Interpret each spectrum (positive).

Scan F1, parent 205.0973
**Major (above 15% of base peak)** 118.0650 [C8H8N+] / 144.0808 [C10H10N+] / 146.0601 [C9H8NO+] / 188.0708 [C11H10NO2+]
**Minor (below 15%)** 91.0543 / 115.0546 [C9H7+] / 117.0700 [C9H9+] / 120.0809 / 130.0650 / 132.0807 [C9H10N+] / 142.0652 [C10H8N+] / 143.0729 / 159.0918 [C10H11N2+] / 170.0602 [C11H8NO+]
-> Ion C11H13N2O2+, likely [M+H]+ of C11H12N2O2; structure open. Confidence 0.98. Retention time: 365 s.
Structure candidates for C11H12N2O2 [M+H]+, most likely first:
  Tryptophan, NC(Cc1c[nH]c2ccccc12)C(=O)O: 0.30
  not listed: 0.70

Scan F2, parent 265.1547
**Major (above 15% of base peak)** 55.0177 [C3H3O+] / 55.0541 [C4H7+] / 57.0697 [C4H9+] / 122.0599 [C7H8NO+] / 125.0596 [C7H9O2+] / 138.0550 [C7H8NO2+] / 153.0547 [C8H9O3+] / 156.0654 [C7H10NO3+] / 166.0501 [C8H8NO3+] / 193.1337 [C11H17N2O+] / 265.1556 [precursor]
**Minor (below 15%)** 111.0551 [C5H7N2O+] / 139.0502 [C6H7N2O2+] / 141.1384 [C8H17N2+]
-> Ion C14H21N2O3+, likely [M+H]+ of C14H20N2O3; structure open. Confidence 0.75. Retention time: 365 s.

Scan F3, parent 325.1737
**Major (above 15% of base peak)** 181.1313 [C8H18N2NaO+] / 185.0423 [C6H10NaO5+] / 325.1745 [precursor]
**Minor (below 15%)** 71.9727 / 125.0209 [C4H6NaO3+] / 168.1041 / 203.8836 / 223.1424
-> Ion formula probably C14H26N2NaO5+. Confidence 0.73. Retention time: 366 s.

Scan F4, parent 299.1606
**Major (above 15% of base peak)** 74.0234 [C2H4NO2+] / 86.0962 [C5H12N+] / 113.0595 [C6H9O2+]
**Minor (below 15%)** 57.0697 [C4H9+] / 67.0540 [C5H7+] / 69.0699 [C5H9+] / 70.0283 [C3H4NO+] / 84.0805 [C5H10N+] / 95.0490 [C6H7O+] / 112.0754 [C6H10NO+] / 124.0752 [C7H10NO+] / 130.0860 [C6H12NO2+] / 158.0812 [C7H12NO3+] / 225.1615
-> Ion C14H23N2O5+, likely [M+H]+ of C14H22N2O5; structure open. Confidence 0.73. Retention time: 367 s.

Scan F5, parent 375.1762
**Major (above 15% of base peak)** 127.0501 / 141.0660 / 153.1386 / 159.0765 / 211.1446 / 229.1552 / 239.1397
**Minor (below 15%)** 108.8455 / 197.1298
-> Tentative formulas, best first: C16H27N2O8+ (90% of fragment height). The first would be C16H26N2O8 as [M+H]+. Assuming C16H27N2O8+: fragment formulas: 239.1397 C12H19N2O3+, 229.1552 C11H21N2O3+, 211.1446 C11H19N2O2+, 159.0765 C6H11N2O3+, 153.1386 C9H17N2+, 141.0660 C6H9N2O2+, 127.0501 C5H7N2O2+. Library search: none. Retention time: 367 s.

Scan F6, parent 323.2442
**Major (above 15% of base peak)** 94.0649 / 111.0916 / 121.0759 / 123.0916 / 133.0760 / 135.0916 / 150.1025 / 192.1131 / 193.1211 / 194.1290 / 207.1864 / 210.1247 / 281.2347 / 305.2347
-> Tentative formulas, best first: C17H31N4O2+ (87% of fragment height). The first would be C17H30N4O2 as [M+H]+. Assuming C17H31N4O2+: peaks explained: 207.1864 C13H23N2+, 194.1290 C10H16N3O+, 192.1131 C10H14N3O+, 150.1025 C8H12N3+, 135.0916 C8H11N2+, 133.0760 C8H9N2+, 123.0916 C7H11N2+, 121.0759 C7H9N2+, 111.0916 C6H11N2+, 94.0649 C6H8N+. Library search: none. Retention time: 372 s.

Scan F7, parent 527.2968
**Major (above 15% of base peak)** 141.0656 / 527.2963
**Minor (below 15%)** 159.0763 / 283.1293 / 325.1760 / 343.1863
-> Tentative formulas, best first: C26H43N2O9+ (100% of fragment height). Assuming C26H43N2O9+: fragments: 325.1760 C16H25N2O5+, 141.0656 C6H9N2O2+. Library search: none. Retention time: 375 s.

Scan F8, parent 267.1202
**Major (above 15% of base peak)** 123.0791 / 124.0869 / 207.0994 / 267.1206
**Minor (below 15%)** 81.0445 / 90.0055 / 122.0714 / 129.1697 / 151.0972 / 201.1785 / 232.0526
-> Neutral losses: C2H4O2 to 207.0994. By mass alone: 124.0869 C6H10N3+, 122.0714 C6H8N3+, 81.0445 C4H5N2+. Tentative formulas, best first: C10H15N6O3+ (80% of fragment height). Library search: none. Retention time: 376 s.

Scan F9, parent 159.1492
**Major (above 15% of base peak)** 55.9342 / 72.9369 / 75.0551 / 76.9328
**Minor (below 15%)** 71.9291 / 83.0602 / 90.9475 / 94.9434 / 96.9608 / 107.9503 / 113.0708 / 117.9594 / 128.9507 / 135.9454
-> Ion C8H19N2O+, likely [M+H]+ of C8H18N2O; structure open. Some main peaks are unassigned, so the spectrum may be mixed. Retention time: 378 s.

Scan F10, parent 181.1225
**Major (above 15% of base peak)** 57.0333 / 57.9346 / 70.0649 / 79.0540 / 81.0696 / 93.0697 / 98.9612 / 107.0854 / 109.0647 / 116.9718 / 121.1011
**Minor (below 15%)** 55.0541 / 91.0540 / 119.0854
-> Neutral losses: C2H4O2 to 121.1011. By mass alone: 121.1011 C9H13+, 119.0854 C9H11+, 109.0647 C7H9O+, 107.0854 C8H11+, 93.0697 C7H9+, 91.0540 C7H7+, 81.0696 C6H9+, 79.0540 C6H7+, 57.0333 C3H5O+, 55.0541 C4H7+. No confident formula. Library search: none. Retention time: 382 s.

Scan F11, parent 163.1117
**Major (above 15% of base peak)** 55.0178 [C3H3O+] / 79.0541 [C6H7+] / 80.9450 / 81.0697 [C6H9+] / 91.0542 [C7H7+] / 93.0698 [C7H9+] / 105.0699 [C8H9+] / 107.0856 [C8H11+] / 116.9663 / 139.9823 / 145.1014 [C11H13+]
**Minor (below 15%)** 98.9557 / 121.1014 [C9H13+] / 163.1120 [precursor]
-> Ion formula C11H15O+; adduct and structure open. Confidence 0.99. Retention time: 382 s.

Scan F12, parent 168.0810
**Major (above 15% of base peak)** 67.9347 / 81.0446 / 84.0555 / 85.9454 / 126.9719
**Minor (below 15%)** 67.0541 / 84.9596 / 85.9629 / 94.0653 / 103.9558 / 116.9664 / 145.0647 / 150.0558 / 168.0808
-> No confident formula. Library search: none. Retention time: 386 s.

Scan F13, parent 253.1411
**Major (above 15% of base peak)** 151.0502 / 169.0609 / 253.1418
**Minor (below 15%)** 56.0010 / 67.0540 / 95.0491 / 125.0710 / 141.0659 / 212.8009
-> Ion formula probably C12H22NaO4+. Another ion of the same compound would help confirm this. Retention time: 388 s.

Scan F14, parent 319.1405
**Major (above 15% of base peak)** 86.0962 [C5H12N+] / 108.0554 [C5H6N3+] / 110.0709 [C5H8N3+] / 146.0349 [C7H4N3O+] / 148.0502 [C7H6N3O+] / 163.0615 [C7H7N4O+] / 164.0454 [C7H6N3O2+] / 186.1026 [C11H12N3+] / 231.1242 [C12H15N4O+] / 233.1401 [C12H17N4O+] / 277.1300 [C13H17N4O3+] / 319.1409 [precursor]
**Minor (below 15%)** 81.0446 [C4H5N2+] / 109.0393 [C5H5N2O+]
-> Ion C15H19N4O4+, likely [M+H]+ of C15H18N4O4; structure open. Confidence 0.85. Retention time: 388 s.

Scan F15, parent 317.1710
**Major (above 15% of base peak)** 59.0603 [C2H7N2+] / 87.0551 [C3H7N2O+] / 101.0709 [C4H9N2O+] / 171.1494 [C9H19N2O+]
**Minor (below 15%)** 69.0446 [C3H5N2+] / 75.0551 / 113.0343 / 153.1385 [C9H17N2+] / 197.1283 [C10H17N2O2+] / 239.1389 [C12H19N2O3+]
-> Ion formula probably C14H25N2O6+. Confidence 0.83. Retention time: 389 s.

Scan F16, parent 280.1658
**Major (above 15% of base peak)** 69.0444 [C3H5N2+] / 84.0441 [C4H6NO+] / 85.0281 [C4H5O2+] / 102.1274 [C6H16N+] / 107.0600 [C6H7N2+] / 114.1275 [C7H16N+] / 126.0547 [C6H8NO2+] / 134.0963 [C9H12N+] / 135.0552 [C7H7N2O+] / 153.0656 [C7H9N2O2+] / 153.1385 [C9H17N2+] / 181.0609 [C8H9N2O3+]
**Minor (below 15%)** 125.0708 [C6H9N2O+] / 169.0610 [C7H9N2O3+]
-> Ion C14H22N3O3+, likely [M+H]+ of C14H21N3O3; structure open. Confidence 0.82. Retention time: 392 s.

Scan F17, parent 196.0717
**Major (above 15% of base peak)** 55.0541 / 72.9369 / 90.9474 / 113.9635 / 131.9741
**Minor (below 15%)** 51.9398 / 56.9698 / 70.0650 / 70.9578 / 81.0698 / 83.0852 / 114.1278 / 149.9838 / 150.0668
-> Ion formula probably C8H10N3O3+. Possibly formed in the source. Some main peaks are unassigned, so the spectrum may be mixed. Retention time: 392 s.

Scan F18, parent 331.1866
**Major (above 15% of base peak)** 99.0550 [C4H7N2O+] / 141.0658 [C6H9N2O2+] / 159.1490 [C8H19N2O+] / 227.1180 [C14H15N2O+] / 243.1706 [C12H23N2O3+] / 253.1549 [C13H21N2O3+] / 271.1082
**Minor (below 15%)** 75.0550 [C2H7N2O+] / 183.1492 [C10H19N2O+] / 197.1647 [C11H21N2O+] / 201.1593 [C10H21N2O2+] / 210.0916 / 253.0980 / 269.1296
-> Ion formula probably C15H27N2O6+. Confidence 0.64. Retention time: 393 s.

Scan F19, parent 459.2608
**Major (above 15% of base peak)** 159.0918 [C10H11N2+] / 301.1559
**Minor (below 15%)** 72.0806 [C4H10N+] / 86.0963 [C5H12N+] / 130.0119 / 130.0651 [C9H8N+] / 132.0806 [C9H10N+] / 144.0805 [C10H10N+] / 157.0954 / 170.0594 [C11H8NO+] / 187.0866 [C11H11N2O+] / 219.1225 [C10H19O5+] / 318.1834 [C19H26O4+•] / 350.9686
-> Ion C24H35N4O5+, likely [M+H]+ of C24H34N4O5; structure open. Confidence 0.72. Retention time: 395 s.

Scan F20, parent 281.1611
**Major (above 15% of base peak)** 99.0809 [C6H11O+] / 151.0624 [C8H9NO2+•] / 183.0890 [C9H13NO3+•] / 281.1642
**Minor (below 15%)** 217.2507 / 222.7740
-> Ion C13H21N4O3+, likely [M+H]+ of C13H20N4O3; structure open. Confidence 0.71. Retention time: 402 s.
Structure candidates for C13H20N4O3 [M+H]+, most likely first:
  CC(C)(C)CC(=O)NCc1noc(C2CCC(=O)N2)n1: 0.28
  not listed: 0.72

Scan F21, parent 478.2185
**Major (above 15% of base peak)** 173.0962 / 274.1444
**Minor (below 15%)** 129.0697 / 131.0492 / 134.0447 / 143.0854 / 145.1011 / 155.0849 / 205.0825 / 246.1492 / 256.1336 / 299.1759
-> Tentative formulas, best first: C23H32N3O8+ (97% of fragment height). The first would be C23H31N3O8 as [M+H]+. Assuming C23H32N3O8+: fragments: 274.1444 C16H20NO3+, 256.1336 C16H18NO2+, 246.1492 C15H20NO2+, 205.0825 C7H13N2O5+, 173.0962 C12H13O+, 155.0849 C12H11+, 145.1011 C11H13+, 143.0854 C11H11+, 134.0447 C4H8NO4+, 129.0697 C10H9+. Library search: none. Retention time: 405 s.

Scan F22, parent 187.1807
**Major (above 15% of base peak)** 55.0542 [C4H7+] / 55.9343 / 58.0650 [C3H8N+] / 72.9369 / 85.0759 [C4H9N2+] / 88.0213 / 90.9475 / 103.0864 [C4H11N2O+] / 113.9636 / 187.1806 [precursor]
**Minor (below 15%)** 57.0698 [C4H9+] / 68.0493 [C4H6N+] / 83.0854 [C6H11+] / 86.0961 [C5H12N+]
-> Ion C10H23N2O+, likely [M+H]+ of C10H22N2O; structure open. Confidence 0.80. Retention time: 413 s.

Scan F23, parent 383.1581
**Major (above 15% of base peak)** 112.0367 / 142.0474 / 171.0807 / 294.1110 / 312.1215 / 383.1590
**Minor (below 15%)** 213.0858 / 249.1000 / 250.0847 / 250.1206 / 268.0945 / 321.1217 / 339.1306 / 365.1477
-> Ion formula probably C16H24N5O4S+. The selected precursor is its M+1 isotope peak. Retention time: 414 s.

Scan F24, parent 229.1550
**Major (above 15% of base peak)** 57.0334 [C3H5O+] / 57.0698 [C4H9+] / 70.0650 [C4H8N+] / 71.0490 [C4H7O+] / 98.0599 [C5H8NO+] / 114.0549 [C5H8NO2+] / 116.0706 [C5H10NO2+]
**Minor (below 15%)** 53.0385 [C4H5+] / 55.0541 [C4H7+] / 69.0572 / 85.1011 [C6H13+] / 96.0444 [C5H6NO+] / 97.0522 / 101.0343 [C3H5N2O2+]
-> Ion C11H21N2O3+, likely [M+H]+ of C11H20N2O3; structure open. Confidence 0.87. Retention time: 416 s.

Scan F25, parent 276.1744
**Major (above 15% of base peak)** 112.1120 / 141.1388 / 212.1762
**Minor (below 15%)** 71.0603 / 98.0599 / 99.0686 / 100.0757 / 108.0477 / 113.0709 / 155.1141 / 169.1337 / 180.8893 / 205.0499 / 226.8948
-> By mass alone: 169.1337 C9H17N2O+, 141.1388 C8H17N2+, 113.0709 C5H9N2O+, 112.1120 C7H14N+, 100.0757 C5H10NO+, 98.0599 C5H8NO+, 71.0603 C3H7N2+. No confident formula. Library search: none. Retention time: 417 s.

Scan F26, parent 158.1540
**Major (above 15% of base peak)** 57.0698 [C4H9+] / 60.0443 [C2H6NO+] / 74.9373 / 78.9969 / 97.0075 / 158.1541 [precursor]
**Minor (below 15%)** 75.9353 / 84.0441 / 92.9481 / 93.9458 / 106.9919 / 112.0757 / 115.9640 / 125.0026
-> Ion formula probably C9H20NO+. Confidence 0.67. Retention time: 422 s.

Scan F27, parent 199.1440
**Major (above 15% of base peak)** 55.0541 [C4H7+] / 57.0698 [C4H9+] / 70.0649 [C4H8N+] / 74.0962 [C4H12N+] / 83.0603 [C4H7N2+] / 87.0551 [C3H7N2O+] / 115.0502 [C4H7N2O2+]
**Minor (below 15%)** 56.0493 [C3H6N+] / 72.0443 [C3H6NO+] / 83.0854 [C6H11+] / 84.0444 [C4H6NO+] / 97.0079 / 100.0756 [C5H10NO+] / 106.9918
-> Ion formula probably C10H19N2O2+. This spectrum alone may not be enough to confirm it. Confidence 0.82. Retention time: 433 s.

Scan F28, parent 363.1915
**Major (above 15% of base peak)** 143.0856 [C11H11+] / 145.1012 [C11H13+] / 173.0962 [C12H13O+]
**Minor (below 15%)** 105.0700 / 117.0697 / 129.0697 [C10H9+] / 131.0490 [C9H7O+] / 131.0851 / 145.0650 / 155.0853 [C12H11+] / 246.1495 [C15H20NO2+] / 274.1450
-> Ion formula probably C19H27N2O5+. Confidence 0.64. Retention time: 434 s.

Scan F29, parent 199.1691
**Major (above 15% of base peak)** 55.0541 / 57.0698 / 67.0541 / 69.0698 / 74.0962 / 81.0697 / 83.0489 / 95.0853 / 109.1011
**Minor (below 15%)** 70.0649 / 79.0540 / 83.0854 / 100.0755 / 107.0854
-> By mass alone: 109.1011 C8H13+, 95.0853 C7H11+, 83.0854 C6H11+, 83.0489 C5H7O+, 81.0697 C6H9+, 69.0698 C5H9+, 67.0541 C5H7+, 57.0698 C4H9+, 55.0541 C4H7+. No confident formula. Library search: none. Retention time: 445 s.

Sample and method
Organism or sample type: Amycolatopsis japonicum
Acquired on: Orbitrap ID-X
Preparation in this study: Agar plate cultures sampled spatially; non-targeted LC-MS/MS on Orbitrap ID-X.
Sample: setting: agar plate
Title: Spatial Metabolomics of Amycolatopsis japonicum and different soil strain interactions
